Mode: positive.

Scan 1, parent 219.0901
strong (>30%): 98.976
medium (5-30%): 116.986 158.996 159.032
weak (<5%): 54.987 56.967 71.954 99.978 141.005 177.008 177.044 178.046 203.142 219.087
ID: Reads as metal adduct ion. RT 0.2 min.

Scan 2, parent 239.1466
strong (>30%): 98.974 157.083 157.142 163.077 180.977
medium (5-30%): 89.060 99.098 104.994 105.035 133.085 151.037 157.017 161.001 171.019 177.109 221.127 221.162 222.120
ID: Precursor loses NH3 to 222.120. No confident formula. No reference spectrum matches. RT 0.4 min.

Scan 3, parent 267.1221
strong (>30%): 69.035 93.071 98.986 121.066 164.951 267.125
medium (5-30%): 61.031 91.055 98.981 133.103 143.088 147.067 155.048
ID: Tentative composition C12H20NaO5+. This spectrum alone may not be enough to confirm it. RT 0.5 min.

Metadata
Method: positive mode
Material: lipid standards
Run type: standard
Dataset: Metabolomics Workbench ST000699 - GNPS - Human vitreous amino acid & lipid analysis
